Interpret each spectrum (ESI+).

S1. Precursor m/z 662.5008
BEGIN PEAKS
> 136.062 100 C5H6N5+
> 137.066 19
> 184.887 9
> 244.167 6
> 284.810 10
> 418.694 7
> 437.775 10
> 475.208 7
> 601.002 5
> 662.502 12 precursor
END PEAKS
Ion C40H64N5O3+, likely [M+H]+ of C40H63N5O3; structure open. A better scan would help confirm this. Confidence 0.79. It comes off at 10.3 min.
Possible structures for C40H63N5O3 [M+H]+ (probability): adenosylhopane, CC(CCC1OC(n2cnc3c(N)ncnc32)C(O)C1O)C1CCC2(C)C1CCC1(C)C2CCC2C3(C)CCCC(C)(C)C3CCC21C: 37%; something else: 63%

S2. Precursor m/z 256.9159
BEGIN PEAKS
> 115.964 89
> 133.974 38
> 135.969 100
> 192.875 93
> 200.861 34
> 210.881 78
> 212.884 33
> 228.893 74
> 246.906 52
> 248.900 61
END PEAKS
Reads as inorganic or metal-containing ion. Confidence 0.65. It comes off at 7.7 min.

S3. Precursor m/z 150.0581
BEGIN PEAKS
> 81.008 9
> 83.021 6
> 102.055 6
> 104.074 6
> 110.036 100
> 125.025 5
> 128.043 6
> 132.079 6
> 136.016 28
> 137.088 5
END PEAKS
Best ion formula, uncertain: C5H12NO2S+. Some main peaks are unassigned, so the spectrum may be mixed. It comes off at 0.3 min.

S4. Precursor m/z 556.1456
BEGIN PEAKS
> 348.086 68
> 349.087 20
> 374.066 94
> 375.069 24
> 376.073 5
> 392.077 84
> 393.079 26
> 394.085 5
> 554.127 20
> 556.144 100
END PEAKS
Candidate ion formulas, none certain: C22H31NNaO12S+ (86% of fragment height). It comes off at 3.6 min.

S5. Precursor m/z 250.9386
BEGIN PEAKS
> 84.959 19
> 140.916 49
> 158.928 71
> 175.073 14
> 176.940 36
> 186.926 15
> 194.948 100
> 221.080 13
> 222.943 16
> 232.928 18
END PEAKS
Reads as inorganic or metal-containing ion. Confidence 0.80. It comes off at 0.2 min.

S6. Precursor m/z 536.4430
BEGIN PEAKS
> 116.073 6
> 430.347 7
> 448.341 54 C27H46NO4+ (loss of C4H12N2)
> 449.335 11 C26H45N2O4+ (loss of C5H13N)
> 450.350 7
> 463.364 7 C28H49NO4+•
> 465.364 11
> 519.413 41 C31H55N2O4+ (loss of NH3)
> 520.422 9 C31H56N2O4+•
> 536.440 100 precursor
END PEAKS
Ion C31H58N3O4+, likely [M+H]+ of C31H57N3O4; structure open. A better scan would help confirm this. Confidence 0.85. It comes off at 3.7 min.
Possible structures for C31H57N3O4 [M+H]+ (probability): CC(CCC(=O)NCCCNCCCCN)C1CCC2C3C(O)C(O)C4CC(O)CCC4(C)C3CCC12C (in silico): 11%; CC(CCC(=O)NCCCCNCCCN)C1CCC2C3C(O)C(O)C4CC(O)CCC4(C)C3CCC12C (in silico): 5%; something else: 84%

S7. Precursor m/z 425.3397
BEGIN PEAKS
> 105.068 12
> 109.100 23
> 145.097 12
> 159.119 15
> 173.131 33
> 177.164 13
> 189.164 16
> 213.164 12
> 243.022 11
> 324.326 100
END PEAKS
Best ion formula, uncertain: C29H45O2+. A better scan would help confirm this. Some main peaks are unassigned, so the spectrum may be mixed. It comes off at 7.2 min.

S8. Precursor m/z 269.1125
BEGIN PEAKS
> 85.030 9
> 109.088 11
> 119.074 12 C8H9N+•
> 132.079 12
> 134.096 100 C9H12N+
> 135.098 12
> 160.069 8
> 178.086 62 C10H12NO2+ (loss of C2H5NO3)
> 179.085 8
> 205.092 8
END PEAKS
Ion formula C12H17N2O5+; adduct and structure open. A better scan would help confirm this. Confidence 0.95. It comes off at 1.8 min.

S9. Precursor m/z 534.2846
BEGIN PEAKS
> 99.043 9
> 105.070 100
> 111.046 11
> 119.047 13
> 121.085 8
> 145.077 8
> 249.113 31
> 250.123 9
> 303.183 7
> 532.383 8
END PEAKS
Low-mass fragments fit 105.070 C8H9+. It comes off at 7.5 min.

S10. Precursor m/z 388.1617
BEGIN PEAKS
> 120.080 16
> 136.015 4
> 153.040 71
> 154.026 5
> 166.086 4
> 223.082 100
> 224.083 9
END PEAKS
No annotation. It comes off at 0.5 min.

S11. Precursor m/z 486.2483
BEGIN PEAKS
> 196.112 16 C14H14N+
> 197.117 100 C11H17O3+
> 198.124 18
> 202.140 6
> 231.175 7
> 286.064 6
> 288.130 8
> 355.259 7
> 406.979 6
> 433.203 7
END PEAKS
Best ion formula, uncertain: C27H36NO7+. Confidence 0.52. It comes off at 4.5 min.

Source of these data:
Source: Mus musculus
Mass spectrometer: impact
This injection: extract: methanol-water (1:1); method: C18 RP-UHPLC, Bruker Maxis Impact, positive ESI; material: caecum tissue; health: healthy
Data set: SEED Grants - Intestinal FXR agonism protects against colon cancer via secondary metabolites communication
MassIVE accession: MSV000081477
